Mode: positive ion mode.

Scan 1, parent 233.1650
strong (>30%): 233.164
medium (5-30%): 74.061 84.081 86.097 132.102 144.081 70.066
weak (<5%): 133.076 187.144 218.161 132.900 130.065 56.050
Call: Ion C14H21N2O+, likely [M+H]+ of C14H20N2O; structure open. A better scan would help confirm this. Confidence 0.74. tR 2.0 min.
Candidates for C14H20N2O [M+H]+, with the chance of each: Cc1cccc(C)c1NC(=O)C1CCCCN1: 8%; Pyrrocaine, Cc1cccc(C)c1NC(=O)CN1CCCC1: 3%; none of these: 89%
Peak formulas, by exact mass: 56.050: C3H6N+; 70.066: C4H8N+; 74.061: C3H8NO+; 84.081: C5H10N+; 86.097: C5H12N+; 130.065: C9H8N+; 133.076: C8H9N2+; 144.081: C10H10N+ loss of C4H11NO; 233.164: C14H21N2O+ precursor

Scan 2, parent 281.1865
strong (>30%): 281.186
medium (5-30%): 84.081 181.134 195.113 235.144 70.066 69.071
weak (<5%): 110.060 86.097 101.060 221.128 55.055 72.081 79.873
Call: Tentative composition C15H25N2O3+. Confidence 0.73. tR 2.0 min.
Peak formulas, by exact mass: 55.055: C4H7+; 69.071: C5H9+; 70.066: C4H8N+; 72.081: C4H10N+; 84.081: C5H10N+; 86.097: C5H12N+; 101.060: C5H9O2+; 110.060: C6H8NO+; 181.134: C10H17N2O+; 195.113: C10H15N2O2+ loss of C5H10O; 221.128: C12H17N2O2+ loss of C3H8O; 235.144: C13H19N2O2+ loss of C2H6O; 281.186: C15H25N2O3+ precursor

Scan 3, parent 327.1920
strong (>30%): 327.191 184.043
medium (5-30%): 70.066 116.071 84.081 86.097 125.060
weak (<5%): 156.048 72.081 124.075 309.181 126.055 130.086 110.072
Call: Small ions: 130.086 C6H12NO2+, 126.055 C6H8NO2+, 125.060 C7H9O2+, 116.071 C5H10NO2+, 110.072 C5H8N3+, 86.097 C5H12N+, 84.081 C5H10N+, 72.081 C4H10N+, 70.066 C4H8N+. Commonly read as 86.097 (leucine or isoleucine immonium), 84.081 (lysine or pipecolate immonium), 70.066 (proline immonium), though other structures fit. tR 2.0 min.

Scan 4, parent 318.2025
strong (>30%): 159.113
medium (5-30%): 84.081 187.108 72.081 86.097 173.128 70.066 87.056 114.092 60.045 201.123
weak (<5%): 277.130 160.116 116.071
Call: [M+H]+ of C14H27N3O5; a weak lead is Ser-Val-Leu, CC(C)CC(NC(=O)C(NC(=O)C(N)CO)C(C)C)C(=O)O or something close to it. Class: Carboxylic acids and derivatives. Confidence 0.51. tR 2.0 min.
Candidates for C14H27N3O5 [M+H]+, with the chance of each: Ser-Val-Ile, CCC(C)C(NC(=O)C(NC(=O)C(N)CO)C(C)C)C(=O)O: 20%; Ser-Val-Leu, CC(C)CC(NC(=O)C(NC(=O)C(N)CO)C(C)C)C(=O)O: 15%; Ser-Leu-Val, CC(C)CC(NC(=O)C(N)CO)C(=O)NC(C(=O)O)C(C)C: 7%; none of these: 58%
Peak formulas, by exact mass: 60.045: C2H6NO+; 70.066: C4H8N+; 72.081: C4H10N+; 84.081: C5H10N+; 86.097: C5H12N+; 87.056: C3H7N2O+; 114.092: C6H12NO+; 116.071: C5H10NO2+; 159.113: C7H15N2O2+; 173.128: C8H17N2O2+; 187.108: C8H15N2O3+

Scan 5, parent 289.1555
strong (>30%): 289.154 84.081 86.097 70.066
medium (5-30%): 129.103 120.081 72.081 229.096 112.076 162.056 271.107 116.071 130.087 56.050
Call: Small ions: 130.087 C6H12NO2+, 129.103 C6H13N2O+, 120.081 C8H10N+, 116.071 C5H10NO2+, 112.076 C6H10NO+, 86.097 C5H12N+, 84.081 C5H10N+, 72.081 C4H10N+, 70.066 C4H8N+. Commonly read as 120.081 (phenylalanine immonium), 86.097 (leucine or isoleucine immonium), 84.081 (lysine or pipecolate immonium), though other structures fit. Tentative formulas, best first: C16H21N2O3+ (72% of fragment height). tR 2.0 min.

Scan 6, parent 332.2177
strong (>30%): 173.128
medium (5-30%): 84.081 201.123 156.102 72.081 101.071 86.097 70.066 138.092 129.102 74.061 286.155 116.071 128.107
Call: Ion C15H30N3O5+, likely [M+H]+ of C15H29N3O5; structure open. Confidence 0.92. tR 2.1 min.
Candidates for C15H29N3O5 [M+H]+, with the chance of each: Thr-Val-Leu, CC(C)CC(NC(=O)C(NC(=O)C(N)C(C)O)C(C)C)C(=O)O: 21%; Thr-Val-Ile, CCC(C)C(NC(=O)C(NC(=O)C(N)C(C)O)C(C)C)C(=O)O: 9%; none of these: 70%
Peak formulas, by exact mass: 70.066: C4H8N+; 72.081: C4H10N+; 74.061: C3H8NO+; 84.081: C5H10N+; 86.097: C5H12N+; 101.071: C4H9N2O+; 116.071: C5H10NO2+; 128.107: C7H14NO+; 129.102: C6H13N2O+; 138.092: C8H12NO+; 156.102: C8H14NO2+; 173.128: C8H17N2O2+; 201.123: C9H17N2O3+

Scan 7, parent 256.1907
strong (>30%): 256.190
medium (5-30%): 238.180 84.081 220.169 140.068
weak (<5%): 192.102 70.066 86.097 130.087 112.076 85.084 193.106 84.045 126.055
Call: The ion is C14H26NO3+. A better scan would help confirm this. Confidence 0.95. tR 2.1 min.
Peak formulas, by exact mass: 70.066: C4H8N+; 84.045: C4H6NO+; 84.081: C5H10N+; 86.097: C5H12N+; 112.076: C6H10NO+; 126.055: C6H8NO2+; 130.087: C6H12NO2+; 220.169: C14H22NO+ loss of 2 H2O; 238.180: C14H24NO2+ loss of H2O; 256.190: C14H26NO3+ precursor

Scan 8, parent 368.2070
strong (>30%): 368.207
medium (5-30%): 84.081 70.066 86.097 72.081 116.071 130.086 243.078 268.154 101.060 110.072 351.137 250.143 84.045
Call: Tentative formulas, best first: C19H30NO6+ (59% of fragment height). Assuming C19H30NO6+: peaks explained: 268.154 C14H22NO4+, 101.060 C5H9O2+. tR 2.1 min.

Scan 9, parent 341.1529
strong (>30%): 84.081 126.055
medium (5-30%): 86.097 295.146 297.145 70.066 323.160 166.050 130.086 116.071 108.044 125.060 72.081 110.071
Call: Tentative formulas, best first: C16H25N2O4S+ (73% of fragment height). Top candidate: [M+H]+ of C16H24N2O4S. Assuming C16H25N2O4S+: fragments: 166.050 C8H8NO3+, 130.086 C6H12NO2+, 126.055 C6H8NO2+, 125.060 C7H9O2+, 116.071 C5H10NO2+, 108.044 C6H6NO+, 86.097 C5H12N+, 84.081 C5H10N+, 72.081 C4H10N+, 70.066 C4H8N+. tR 2.1 min.

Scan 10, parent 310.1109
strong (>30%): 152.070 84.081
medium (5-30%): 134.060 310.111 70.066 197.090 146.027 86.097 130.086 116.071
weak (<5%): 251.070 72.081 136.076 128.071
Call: Small ions: 130.086 C6H12NO2+, 116.071 C5H10NO2+, 86.097 C5H12N+, 84.081 C5H10N+, 70.066 C4H8N+. Commonly read as 84.081 (lysine or pipecolate immonium), though other structures fit. Tentative formulas, best first: C15H20NO4S+ (75% of fragment height). tR 2.1 min.

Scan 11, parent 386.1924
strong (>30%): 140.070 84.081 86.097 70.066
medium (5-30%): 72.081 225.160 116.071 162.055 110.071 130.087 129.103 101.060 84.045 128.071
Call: Small ions: 130.087 C6H12NO2+, 129.103 C6H13N2O+, 128.071 C6H10NO2+, 116.071 C5H10NO2+, 110.071 C5H8N3+, 101.060 C5H9O2+, 86.097 C5H12N+, 84.081 C5H10N+, 84.045 C4H6NO+, 72.081 C4H10N+, 70.066 C4H8N+. Commonly read as 86.097 (leucine or isoleucine immonium), 84.081 (lysine or pipecolate immonium), 70.066 (proline immonium), though other structures fit. Tentative formulas, best first: C18H32N3O2S2+ (88% of fragment height). tR 2.1 min.

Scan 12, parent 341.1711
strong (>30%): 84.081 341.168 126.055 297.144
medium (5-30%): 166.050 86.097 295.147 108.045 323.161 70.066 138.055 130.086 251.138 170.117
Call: Mass differences fit H2O to 323.161. Tentative formulas, best first: C16H25N2O6+ (88% of fragment height). Top candidate: [M+H]+ of C16H24N2O6. Assuming C16H25N2O6+: peaks explained: 323.161 C16H23N2O5+, 297.144 C14H21N2O5+, 170.117 C9H16NO2+, 166.050 C8H8NO3+, 138.055 C7H8NO2+, 130.086 C6H12NO2+, 126.055 C6H8NO2+, 108.045 C6H6NO+, 86.097 C5H12N+, 84.081 C5H10N+, 70.066 C4H8N+. tR 2.1 min.

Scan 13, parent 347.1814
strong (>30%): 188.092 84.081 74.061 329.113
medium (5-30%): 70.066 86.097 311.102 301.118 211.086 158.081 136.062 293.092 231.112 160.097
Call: Tentative formulas, best first: C15H27N2O7+ (71% of fragment height). Top candidate: [M+H]+ of C15H26N2O7. Assuming C15H27N2O7+: main product ions: 231.112 C13H15N2O2+, 188.092 C8H14NO4+, 160.097 C7H14NO3+, 158.081 C7H12NO3+, 136.062 C4H10NO4+, 86.097 C5H12N+, 84.081 C5H10N+, 74.061 C3H8NO+, 70.066 C4H8N+. tR 2.1 min.

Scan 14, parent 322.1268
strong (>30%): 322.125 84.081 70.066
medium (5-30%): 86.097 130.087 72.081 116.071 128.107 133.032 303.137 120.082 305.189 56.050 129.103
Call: Small ions: 130.087 C6H12NO2+, 129.103 C6H13N2O+, 120.082 C8H10N+, 116.071 C5H10NO2+, 86.097 C5H12N+, 84.081 C5H10N+, 72.081 C4H10N+, 70.066 C4H8N+, 56.050 C3H6N+. Commonly read as 86.097 (leucine or isoleucine immonium), 84.081 (lysine or pipecolate immonium), 70.066 (proline immonium), though other structures fit. tR 2.1 min.

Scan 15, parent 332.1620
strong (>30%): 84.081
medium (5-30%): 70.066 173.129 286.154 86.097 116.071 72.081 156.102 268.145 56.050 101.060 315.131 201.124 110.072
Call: Small ions: 173.129 C8H17N2O2+, 116.071 C5H10NO2+, 101.060 C5H9O2+, 86.097 C5H12N+, 84.081 C5H10N+, 72.081 C4H10N+, 70.066 C4H8N+. Commonly read as 86.097 (leucine or isoleucine immonium), 84.081 (lysine or pipecolate immonium), 70.066 (proline immonium), though other structures fit. tR 2.1 min.

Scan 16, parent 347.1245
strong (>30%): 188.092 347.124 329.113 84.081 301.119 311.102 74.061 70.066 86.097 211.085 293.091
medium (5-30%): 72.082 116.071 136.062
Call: Mass differences fit CH2O2 to 301.119. Tentative formulas, best first: C17H19N2O6+ (78% of fragment height). Top candidate: [M+H]+ of C17H18N2O6. Assuming C17H19N2O6+: assigned ions: 329.113 C17H17N2O5+, 301.119 C16H17N2O4+, 188.092 C8H14NO4+, 116.071 C5H10NO2+, 86.097 C5H12N+, 84.081 C5H10N+, 74.061 C3H8NO+, 72.082 C4H10N+, 70.066 C4H8N+. tR 2.1 min.

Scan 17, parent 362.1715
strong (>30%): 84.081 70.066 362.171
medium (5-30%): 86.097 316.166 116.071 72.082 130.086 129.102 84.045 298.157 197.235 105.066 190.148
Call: Mass differences fit CH2O2 to 316.166. Small ions: 129.102 C6H13N2O+, 116.071 C5H10NO2+, 105.066 C3H9N2O2+, 86.097 C5H12N+, 84.081 C5H10N+, 84.045 C4H6NO+, 72.082 C4H10N+, 70.066 C4H8N+. Commonly read as 86.097 (leucine or isoleucine immonium), 84.081 (lysine or pipecolate immonium), 70.066 (proline immonium), though other structures fit. Tentative formulas, best first: C18H24N3O5+ (85% of fragment height). tR 2.1 min.

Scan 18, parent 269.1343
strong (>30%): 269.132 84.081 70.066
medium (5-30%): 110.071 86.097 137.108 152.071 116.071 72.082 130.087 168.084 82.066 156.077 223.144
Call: Small ions: 156.077 C6H10N3O2+, 130.087 C6H12NO2+, 116.071 C5H10NO2+, 110.071 C5H8N3+, 86.097 C5H12N+, 84.081 C5H10N+, 82.066 C5H8N+, 70.066 C4H8N+. Commonly read as 110.071 (histidine immonium), 86.097 (leucine or isoleucine immonium), 84.081 (lysine or pipecolate immonium), though other structures fit. tR 2.1 min.

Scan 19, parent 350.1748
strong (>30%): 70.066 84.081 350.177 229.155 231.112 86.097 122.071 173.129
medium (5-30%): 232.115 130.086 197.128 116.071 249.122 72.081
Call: Tentative composition C14H28N3O5S+. A better scan would help confirm this. Confidence 0.59. tR 2.1 min.
Candidates for C14H27N3O5S [M+H]+, with the chance of each: Ser-Met-Leu, CSCCC(NC(=O)C(N)CO)C(=O)NC(CC(C)C)C(=O)O: 11%; Ser-Met-Ile, CCC(C)C(NC(=O)C(CCSC)NC(=O)C(N)CO)C(=O)O: 6%; none of these: 83%
Peak formulas, by exact mass: 70.066: C4H8N+; 72.081: C4H10N+; 84.081: C5H10N+; 86.097: C5H12N+; 116.071: C5H10NO2+; 122.071: C6H8N3+; 130.086: C6H12NO2+; 173.129: C8H17N2O2+; 197.128: C10H17N2O2+; 229.155: C11H21N2O3+; 231.112: C13H15N2O2+; 350.177: C14H28N3O5S+ precursor

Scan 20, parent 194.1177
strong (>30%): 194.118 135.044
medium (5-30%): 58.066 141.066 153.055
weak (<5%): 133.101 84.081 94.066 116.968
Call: [M]+ of C11H16NO2; best candidate, uncertain: (4-carboxyphenyl)methyl-trimethylazanium, C[N+](C)(C)Cc1ccc(C(=O)O)cc1. Confidence 0.54. tR 2.2 min.
Candidates for C11H16NO2 [M]+, with the chance of each: (4-carboxyphenyl)methyl-trimethylazanium, C[N+](C)(C)Cc1ccc(C(=O)O)cc1: 54%; (3-carboxyphenyl)methyl-trimethylazanium, C[N+](C)(C)Cc1cccc(C(=O)O)c1: 6%; none of these: 40%
Peak formulas, by exact mass: 58.066: C3H8N+; 84.081: C5H10N+; 94.066: C6H8N+; 133.101: C10H13+ loss of CH3NO2; 135.044: C8H7O2+ loss of C3H9N; 194.118: C11H16NO2+ precursor

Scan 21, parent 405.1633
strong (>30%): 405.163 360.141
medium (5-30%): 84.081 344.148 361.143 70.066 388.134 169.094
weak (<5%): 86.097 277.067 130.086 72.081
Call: Small ions: 86.097 C5H12N+, 84.081 C5H10N+, 70.066 C4H8N+. Tentative formulas, best first: C18H26N2NaO7+ (71% of fragment height). tR 2.2 min.

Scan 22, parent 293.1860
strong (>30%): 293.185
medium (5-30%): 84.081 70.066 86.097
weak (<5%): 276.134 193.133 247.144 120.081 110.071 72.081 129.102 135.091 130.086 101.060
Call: Tentative composition C16H25N2O3+. Confidence 0.66. tR 2.2 min.
Peak formulas, by exact mass: 70.066: C4H8N+; 72.081: C4H10N+; 84.081: C5H10N+; 86.097: C5H12N+; 101.060: C5H9O2+; 120.081: C8H10N+; 129.102: C6H13N2O+; 130.086: C6H12NO2+; 135.091: C8H11N2+; 193.133: C11H17N2O+; 247.144: C14H19N2O2+ loss of C2H6O; 293.185: C16H25N2O3+ precursor

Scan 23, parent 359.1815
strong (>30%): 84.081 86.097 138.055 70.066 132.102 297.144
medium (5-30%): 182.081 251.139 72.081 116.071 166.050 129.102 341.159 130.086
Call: Tentative composition C16H27N2O7+. This ion alone may not settle the call. Confidence 0.58. tR 2.2 min.
Peak formulas, by exact mass: 70.066: C4H8N+; 72.081: C4H10N+; 84.081: C5H10N+; 86.097: C5H12N+; 116.071: C5H10NO2+; 129.102: C6H13N2O+; 130.086: C6H12NO2+; 132.102: C6H14NO2+; 138.055: C7H8NO2+; 166.050: C8H8NO3+; 182.081: C9H12NO3+; 251.139: C13H19N2O3+; 297.144: C14H21N2O5+ loss of C2H6O2

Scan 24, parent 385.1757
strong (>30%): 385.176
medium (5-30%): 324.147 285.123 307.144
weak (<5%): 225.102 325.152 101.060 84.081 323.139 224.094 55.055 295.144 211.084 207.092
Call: Tentative formulas, best first: C21H25N2O5+ (86% of fragment height). Top candidate: [M+H]+ of C21H24N2O5. Assuming C21H25N2O5+: fragments: 323.139 C19H19N2O3+, 307.144 C19H19N2O2+, 295.144 C18H19N2O2+, 285.123 C16H17N2O3+, 225.102 C14H13N2O+, 207.092 C14H11N2+, 101.060 C5H9O2+, 84.081 C5H10N+, 55.055 C4H7+. tR 2.2 min.

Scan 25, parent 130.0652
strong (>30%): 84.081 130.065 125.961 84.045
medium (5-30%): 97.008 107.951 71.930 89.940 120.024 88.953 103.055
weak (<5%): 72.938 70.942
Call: Tentative composition C9H8N+. A better scan would help confirm this. Some main peaks are unassigned, so the spectrum may be mixed. tR 2.2 min.

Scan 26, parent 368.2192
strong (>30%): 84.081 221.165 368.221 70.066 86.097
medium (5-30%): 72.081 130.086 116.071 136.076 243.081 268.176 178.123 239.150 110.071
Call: Small ions: 136.076 C8H10NO+, 130.086 C6H12NO2+, 116.071 C5H10NO2+, 110.071 C5H8N3+, 86.097 C5H12N+, 84.081 C5H10N+, 72.081 C4H10N+, 70.066 C4H8N+. Commonly read as 86.097 (leucine or isoleucine immonium), 84.081 (lysine or pipecolate immonium), 70.066 (proline immonium), though other structures fit. tR 2.2 min.

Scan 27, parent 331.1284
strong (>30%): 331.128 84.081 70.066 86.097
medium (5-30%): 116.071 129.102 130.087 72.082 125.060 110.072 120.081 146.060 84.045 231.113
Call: Tentative formulas, best first: C17H19N2O5+ (83% of fragment height). Top candidate: [M+H]+ of C17H18N2O5. Assuming C17H19N2O5+: fragment formulas: 231.113 C13H15N2O2+, 146.060 C9H8NO+, 130.087 C6H12NO2+, 129.102 C6H13N2O+, 125.060 C7H9O2+, 120.081 C8H10N+, 116.071 C5H10NO2+, 86.097 C5H12N+, 84.081 C5H10N+, 84.045 C4H6NO+, 72.082 C4H10N+, 70.066 C4H8N+. tR 2.2 min.

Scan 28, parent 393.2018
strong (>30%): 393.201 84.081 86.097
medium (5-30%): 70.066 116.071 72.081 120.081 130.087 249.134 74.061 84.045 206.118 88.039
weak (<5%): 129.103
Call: Tentative formulas, best first: C20H29N2O6+ (96% of fragment height). Top candidate: [M+H]+ of C20H28N2O6. Assuming C20H29N2O6+: peaks explained: 249.134 C11H21O6+, 206.118 C12H16NO2+, 130.087 C6H12NO2+, 129.103 C6H13N2O+, 120.081 C8H10N+, 116.071 C5H10NO2+, 88.039 C3H6NO2+, 86.097 C5H12N+, 84.081 C5H10N+, 84.045 C4H6NO+, 74.061 C3H8NO+, 72.081 C4H10N+, 70.066 C4H8N+. tR 2.2 min.

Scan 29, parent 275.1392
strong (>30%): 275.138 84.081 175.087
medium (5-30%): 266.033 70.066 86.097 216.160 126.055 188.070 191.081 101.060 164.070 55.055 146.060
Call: Tentative composition C15H19N2O3+. Confidence 0.53. tR 2.2 min.
Candidates for C15H15NO3 [M+NH4]+, with the chance of each: O=C1C(=Cc2ccc3c(c2)OCO3)N2CCC1CC2: 10%; 3-(piperidin-1-ylmethylidene)chromene-2,4-dione, O=C1Oc2ccccc2C(=O)C1=CN1CCCCC1: 3%; none of these: 87%
Peak formulas, by exact mass: 55.055: C4H7+; 70.066: C4H8N+; 84.081: C5H10N+; 86.097: C5H12N+; 101.060: C5H9O2+; 126.055: C6H8NO2+; 146.060: C9H8NO+; 164.070: C9H10NO2+; 175.087: C10H11N2O+; 188.070: C11H10NO2+ loss of C4H9NO; 191.081: C10H11N2O2+ loss of C5H8O; 275.138: C15H19N2O3+ precursor

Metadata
Source: Rattus norvegicus
Mass spectrometer: Q Exactive
Study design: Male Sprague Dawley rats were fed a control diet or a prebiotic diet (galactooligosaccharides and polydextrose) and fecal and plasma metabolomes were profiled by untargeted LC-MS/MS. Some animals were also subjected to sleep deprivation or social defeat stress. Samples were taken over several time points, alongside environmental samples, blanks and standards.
Strain: Sprague Dawley
Treatment: prebiotic diet (GOS and polydextrose)
Latitude and longitude as deposited: 42.06 N, 87.67 W
Material: feces
Time: time point 1
Method: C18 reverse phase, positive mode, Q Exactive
Extract: methanol-water methanol-water (1:1)
Project: ONR Primary - Stool and Plasma
